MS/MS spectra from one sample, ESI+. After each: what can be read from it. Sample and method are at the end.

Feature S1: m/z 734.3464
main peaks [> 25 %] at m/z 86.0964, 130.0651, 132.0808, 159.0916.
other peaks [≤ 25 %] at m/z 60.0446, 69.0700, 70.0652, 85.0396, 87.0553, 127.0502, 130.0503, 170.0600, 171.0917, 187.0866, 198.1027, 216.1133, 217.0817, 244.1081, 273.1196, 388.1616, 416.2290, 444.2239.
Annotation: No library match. No formula scored well. Fragments with one fitting formula: 171.0917 C11H11N2+, 159.0916 C10H11N2+, 132.0808 C9H10N+, 130.0651 C9H8N+, 130.0503 C5H8NO3+, 127.0502 C5H7N2O2+, 87.0553 C3H7N2O+, 86.0964 C5H12N+, 85.0396 C3H5N2O+, 70.0652 C4H8N+, 69.0700 C5H9+, 60.0446 C2H6NO+. Possible markers: 159.0916 (tryptophan immonium), 130.0651 (indole methylene), 70.0652 (proline immonium). Retention 137 s.

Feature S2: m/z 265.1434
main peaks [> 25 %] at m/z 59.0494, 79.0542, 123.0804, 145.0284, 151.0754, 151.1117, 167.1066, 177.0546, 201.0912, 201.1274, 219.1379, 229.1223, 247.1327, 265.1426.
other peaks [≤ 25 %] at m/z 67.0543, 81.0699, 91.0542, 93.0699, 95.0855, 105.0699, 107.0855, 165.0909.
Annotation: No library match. No formula scored well. Losses from the precursor: H2O to 247.1327, 2 H2O to 229.1223, CH2O2 to 219.1379, CH2O2 + H2O to 201.1274. Fragments with one fitting formula: 151.1117 C10H15O+, 151.0754 C9H11O2+, 123.0804 C8H11O+, 107.0855 C8H11+, 105.0699 C8H9+, 95.0855 C7H11+, 93.0699 C7H9+, 91.0542 C7H7+, 81.0699 C6H9+, 79.0542 C6H7+, 67.0543 C5H7+, 59.0494 C3H7O+. Possible markers: 91.0542 (benzyl or tropylium). Retention 147 s.

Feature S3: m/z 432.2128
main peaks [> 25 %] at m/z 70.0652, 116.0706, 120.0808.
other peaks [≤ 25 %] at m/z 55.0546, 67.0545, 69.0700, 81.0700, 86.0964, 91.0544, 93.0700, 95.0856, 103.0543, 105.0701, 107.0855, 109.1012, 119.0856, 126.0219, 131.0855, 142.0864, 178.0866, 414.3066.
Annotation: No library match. Ranked ion formulas (unconfirmed): C22H30N3O6+, score 0.73. Top candidate: [M+H]+ of C22H29N3O6. Under C22H30N3O6+: fragments: 120.0808 C8H10N+, 116.0706 C5H10NO2+, 93.0700 C7H9+, 86.0964 C5H12N+, 70.0652 C4H8N+, 69.0700 C5H9+. Retention 148 s.

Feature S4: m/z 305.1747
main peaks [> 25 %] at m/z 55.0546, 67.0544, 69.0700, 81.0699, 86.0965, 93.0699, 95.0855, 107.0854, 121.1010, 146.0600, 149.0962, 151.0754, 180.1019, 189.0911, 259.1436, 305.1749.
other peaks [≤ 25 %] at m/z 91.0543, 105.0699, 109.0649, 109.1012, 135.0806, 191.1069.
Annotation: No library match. No formula scored well. Fragments with one fitting formula: 151.0754 C9H11O2+, 149.0962 C10H13O+, 135.0806 C9H11O+, 121.1010 C9H13+, 109.1012 C8H13+, 109.0649 C7H9O+, 107.0854 C8H11+, 105.0699 C8H9+, 95.0855 C7H11+, 93.0699 C7H9+, 91.0543 C7H7+, 86.0965 C5H12N+, 81.0699 C6H9+, 69.0700 C5H9+, 67.0544 C5H7+, 55.0546 C4H7+. Possible markers: 91.0543 (benzyl or tropylium), 86.0965 (leucine or isoleucine immonium). Retention 151 s.

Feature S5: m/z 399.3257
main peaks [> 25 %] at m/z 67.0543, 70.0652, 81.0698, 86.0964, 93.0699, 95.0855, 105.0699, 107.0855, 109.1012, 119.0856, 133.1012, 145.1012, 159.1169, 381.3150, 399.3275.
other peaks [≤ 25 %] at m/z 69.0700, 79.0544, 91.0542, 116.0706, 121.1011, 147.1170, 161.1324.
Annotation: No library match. No formula scored well. Losses from the precursor: H2O to 381.3150. Fragments with one fitting formula: 161.1324 C12H17+, 159.1169 C12H15+, 147.1170 C11H15+, 145.1012 C11H13+, 133.1012 C10H13+, 121.1011 C9H13+, 119.0856 C9H11+, 116.0706 C5H10NO2+, 109.1012 C8H13+, 107.0855 C8H11+, 105.0699 C8H9+, 95.0855 C7H11+, 93.0699 C7H9+, 91.0542 C7H7+, 86.0964 C5H12N+, 81.0698 C6H9+, 79.0544 C6H7+, 70.0652 C4H8N+, 69.0700 C5H9+, 67.0543 C5H7+. Possible markers: 91.0542 (benzyl or tropylium), 86.0964 (leucine or isoleucine immonium), 70.0652 (proline immonium). Retention 162 s.

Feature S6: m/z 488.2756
main peaks [> 25 %] at m/z 70.0652 [C4H8N+], 86.0964 [C5H12N+], 116.0706 [C5H10NO2+].
other peaks [≤ 25 %] at m/z 69.0700 [C5H9+], 91.0542 [C7H7+], 232.1330, 238.0740.
Annotation: Ion formula probably C26H38N3O6+. Retention 182 s.

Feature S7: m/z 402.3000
main peaks [> 25 %] at m/z 120.0808 [C8H10N+], 166.0862 [C9H12NO2+].
other peaks [≤ 25 %] at m/z 55.0545, 67.0543 [C5H7+], 69.0700 [C5H9+], 79.0542 [C6H7+], 81.0699 [C6H9+], 83.0855, 93.0699 [C7H9+], 95.0855 [C7H11+], 97.0648 [C6H9O+], 98.0681, 103.0542, 107.0855, 109.0648 [C7H9O+], 109.1012, 110.0681, 121.1011, 131.0492, 135.1169, 384.3340, 402.2977 [C25H40NO3+ (precursor)].
Annotation: A weak lead: FA 16:1 amide of phenylalanine, C25H39NO3, [M+H]+. Retention 193 s.

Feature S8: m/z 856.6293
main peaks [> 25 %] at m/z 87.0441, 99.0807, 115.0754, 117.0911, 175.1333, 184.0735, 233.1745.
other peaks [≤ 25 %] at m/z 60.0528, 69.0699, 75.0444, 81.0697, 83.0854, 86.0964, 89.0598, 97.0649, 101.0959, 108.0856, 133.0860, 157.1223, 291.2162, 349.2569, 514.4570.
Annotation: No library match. No formula scored well. Fragments with one fitting formula: 157.1223 C9H17O2+, 133.0860 C6H13O3+, 117.0911 C6H13O2+, 115.0754 C6H11O2+, 101.0959 C6H13O+, 99.0807 C6H11O+, 97.0649 C6H9O+, 89.0598 C4H9O2+, 87.0441 C4H7O2+, 86.0964 C5H12N+, 83.0854 C6H11+, 81.0697 C6H9+, 69.0699 C5H9+. Retention 299 s.

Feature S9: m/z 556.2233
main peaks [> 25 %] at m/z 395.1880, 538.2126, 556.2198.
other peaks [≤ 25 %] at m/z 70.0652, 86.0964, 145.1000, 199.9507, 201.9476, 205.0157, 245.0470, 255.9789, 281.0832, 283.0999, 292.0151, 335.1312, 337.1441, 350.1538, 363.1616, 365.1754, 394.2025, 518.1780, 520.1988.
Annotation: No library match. No formula scored well. Losses from the precursor: H2O to 538.2126. Fragments with one fitting formula: 86.0964 C5H12N+, 70.0652 C4H8N+. Possible markers: 86.0964 (leucine or isoleucine immonium). Retention 347 s.

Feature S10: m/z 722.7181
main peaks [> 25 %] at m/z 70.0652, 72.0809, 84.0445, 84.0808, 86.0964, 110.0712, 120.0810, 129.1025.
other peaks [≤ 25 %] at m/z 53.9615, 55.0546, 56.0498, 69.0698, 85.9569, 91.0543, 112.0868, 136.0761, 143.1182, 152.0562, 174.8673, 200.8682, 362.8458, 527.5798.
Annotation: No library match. Ranked ion formulas (unconfirmed): C50H92NO+, score 0.57. Under C50H92NO+: main product ions: 91.0543 C7H7+, 69.0698 C5H9+, 55.0546 C4H7+. Retention 356 s.

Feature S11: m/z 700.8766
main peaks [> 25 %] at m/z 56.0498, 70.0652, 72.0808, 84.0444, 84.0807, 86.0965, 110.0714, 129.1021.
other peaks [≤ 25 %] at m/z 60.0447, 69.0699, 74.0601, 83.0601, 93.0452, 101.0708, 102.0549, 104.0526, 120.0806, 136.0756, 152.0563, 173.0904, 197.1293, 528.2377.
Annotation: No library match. No formula scored well. Fragments with one fitting formula: 136.0756 C8H10NO+, 129.1021 C6H13N2O+, 120.0806 C8H10N+, 110.0714 C5H8N3+, 102.0549 C4H8NO2+, 101.0708 C4H9N2O+, 86.0965 C5H12N+, 84.0807 C5H10N+, 84.0444 C4H6NO+, 83.0601 C4H7N2+, 72.0808 C4H10N+, 70.0652 C4H8N+, 60.0447 C2H6NO+, 56.0498 C3H6N+. Possible markers: 136.0756 (tyrosine immonium), 120.0806 (phenylalanine immonium), 110.0714 (histidine immonium). Retention 358 s.

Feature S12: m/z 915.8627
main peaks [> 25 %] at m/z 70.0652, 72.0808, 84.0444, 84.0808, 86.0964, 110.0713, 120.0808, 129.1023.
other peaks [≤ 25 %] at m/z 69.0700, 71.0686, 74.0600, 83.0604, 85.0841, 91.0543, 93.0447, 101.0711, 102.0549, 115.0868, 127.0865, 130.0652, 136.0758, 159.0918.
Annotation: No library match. No formula scored well. Fragments with one fitting formula: 159.0918 C10H11N2+, 136.0758 C8H10NO+, 130.0652 C9H8N+, 129.1023 C6H13N2O+, 127.0865 C6H11N2O+, 120.0808 C8H10N+, 115.0868 C5H11N2O+, 110.0713 C5H8N3+, 102.0549 C4H8NO2+, 101.0711 C4H9N2O+, 91.0543 C7H7+, 86.0964 C5H12N+, 84.0808 C5H10N+, 84.0444 C4H6NO+, 83.0604 C4H7N2+, 74.0600 C3H8NO+, 72.0808 C4H10N+, 70.0652 C4H8N+, 69.0700 C5H9+. Possible markers: 136.0758 (tyrosine immonium), 120.0808 (phenylalanine immonium), 110.0713 (histidine immonium). Retention 359 s.

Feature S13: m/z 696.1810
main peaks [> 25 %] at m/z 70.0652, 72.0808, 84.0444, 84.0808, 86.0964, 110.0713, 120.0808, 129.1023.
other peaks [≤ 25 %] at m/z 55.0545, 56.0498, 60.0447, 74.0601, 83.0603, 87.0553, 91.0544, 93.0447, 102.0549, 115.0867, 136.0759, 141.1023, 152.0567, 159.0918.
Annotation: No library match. No formula scored well. Fragments with one fitting formula: 159.0918 C10H11N2+, 141.1023 C7H13N2O+, 136.0759 C8H10NO+, 129.1023 C6H13N2O+, 120.0808 C8H10N+, 115.0867 C5H11N2O+, 110.0713 C5H8N3+, 102.0549 C4H8NO2+, 93.0447 C5H5N2+, 91.0544 C7H7+, 87.0553 C3H7N2O+, 86.0964 C5H12N+, 84.0808 C5H10N+, 84.0444 C4H6NO+, 83.0603 C4H7N2+, 74.0601 C3H8NO+, 72.0808 C4H10N+, 70.0652 C4H8N+, 60.0447 C2H6NO+, 56.0498 C3H6N+, 55.0545 C4H7+. Possible markers: 120.0808 (phenylalanine immonium), 110.0713 (histidine immonium), 86.0964 (leucine or isoleucine immonium). Retention 366 s.

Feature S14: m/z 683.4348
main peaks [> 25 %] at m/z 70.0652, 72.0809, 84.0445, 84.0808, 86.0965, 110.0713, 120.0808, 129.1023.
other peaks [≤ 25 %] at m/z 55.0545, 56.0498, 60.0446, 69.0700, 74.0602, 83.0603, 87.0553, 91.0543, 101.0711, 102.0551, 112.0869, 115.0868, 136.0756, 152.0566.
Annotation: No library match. No formula scored well. Fragments with one fitting formula: 136.0756 C8H10NO+, 129.1023 C6H13N2O+, 120.0808 C8H10N+, 110.0713 C5H8N3+, 102.0551 C4H8NO2+, 91.0543 C7H7+, 87.0553 C3H7N2O+, 86.0965 C5H12N+, 84.0808 C5H10N+, 84.0445 C4H6NO+, 83.0603 C4H7N2+, 74.0602 C3H8NO+, 72.0809 C4H10N+, 70.0652 C4H8N+, 69.0700 C5H9+, 60.0446 C2H6NO+, 56.0498 C3H6N+, 55.0545 C4H7+. Possible markers: 136.0756 (tyrosine immonium), 120.0808 (phenylalanine immonium), 110.0713 (histidine immonium). Retention 366 s.

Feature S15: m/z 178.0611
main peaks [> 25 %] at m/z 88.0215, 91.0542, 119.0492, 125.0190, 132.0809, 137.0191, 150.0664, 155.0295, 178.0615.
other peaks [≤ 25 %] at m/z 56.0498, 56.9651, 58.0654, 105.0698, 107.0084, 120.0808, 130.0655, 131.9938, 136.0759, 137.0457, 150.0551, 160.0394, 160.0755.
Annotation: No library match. No formula scored well. Losses from the precursor: CO to 150.0664. Fragments with one fitting formula: 137.0457 C5H5N4O+, 130.0655 C9H8N+, 105.0698 C8H9+, 58.0654 C3H8N+, 56.0498 C3H6N+. Possible markers: 130.0655 (indole methylene). Retention 370 s.

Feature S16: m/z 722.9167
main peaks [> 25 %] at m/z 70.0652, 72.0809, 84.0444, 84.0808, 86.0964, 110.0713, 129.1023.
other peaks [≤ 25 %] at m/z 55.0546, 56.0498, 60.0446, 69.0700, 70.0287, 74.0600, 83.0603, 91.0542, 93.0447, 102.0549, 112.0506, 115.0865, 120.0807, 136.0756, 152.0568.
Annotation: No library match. No formula scored well. Fragments with one fitting formula: 136.0756 C8H10NO+, 129.1023 C6H13N2O+, 120.0807 C8H10N+, 115.0865 C5H11N2O+, 112.0506 C4H6N3O+, 110.0713 C5H8N3+, 102.0549 C4H8NO2+, 93.0447 C5H5N2+, 91.0542 C7H7+, 86.0964 C5H12N+, 84.0808 C5H10N+, 84.0444 C4H6NO+, 83.0603 C4H7N2+, 74.0600 C3H8NO+, 72.0809 C4H10N+, 70.0652 C4H8N+, 70.0287 C3H4NO+, 69.0700 C5H9+, 60.0446 C2H6NO+, 56.0498 C3H6N+, 55.0546 C4H7+. Possible markers: 136.0756 (tyrosine immonium), 120.0807 (phenylalanine immonium), 110.0713 (histidine immonium). Retention 371 s.

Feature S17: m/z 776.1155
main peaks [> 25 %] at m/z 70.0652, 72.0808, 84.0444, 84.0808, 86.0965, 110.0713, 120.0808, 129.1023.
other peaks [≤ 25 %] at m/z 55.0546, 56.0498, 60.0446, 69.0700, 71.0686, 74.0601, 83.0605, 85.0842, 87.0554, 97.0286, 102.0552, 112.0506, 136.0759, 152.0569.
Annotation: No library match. No formula scored well. Fragments with one fitting formula: 136.0759 C8H10NO+, 129.1023 C6H13N2O+, 120.0808 C8H10N+, 112.0506 C4H6N3O+, 110.0713 C5H8N3+, 102.0552 C4H8NO2+, 86.0965 C5H12N+, 84.0808 C5H10N+, 84.0444 C4H6NO+, 83.0605 C4H7N2+, 74.0601 C3H8NO+, 72.0808 C4H10N+, 70.0652 C4H8N+, 56.0498 C3H6N+, 55.0546 C4H7+. Possible markers: 136.0759 (tyrosine immonium), 120.0808 (phenylalanine immonium), 110.0713 (histidine immonium). Retention 376 s.

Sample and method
Organism or sample type: Mus musculus
Instrument: Q Exactive
Study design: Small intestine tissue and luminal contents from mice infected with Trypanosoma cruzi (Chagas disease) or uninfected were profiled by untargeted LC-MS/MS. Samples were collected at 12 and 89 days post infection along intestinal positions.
Sample metadata: time: 89 days post infection; material: small intestine contents; method: C8 reverse phase, positive mode, Q Exactive ddMS2; treatment: uninfected control
Data set: Mice GIMap Small-Intestine Positive
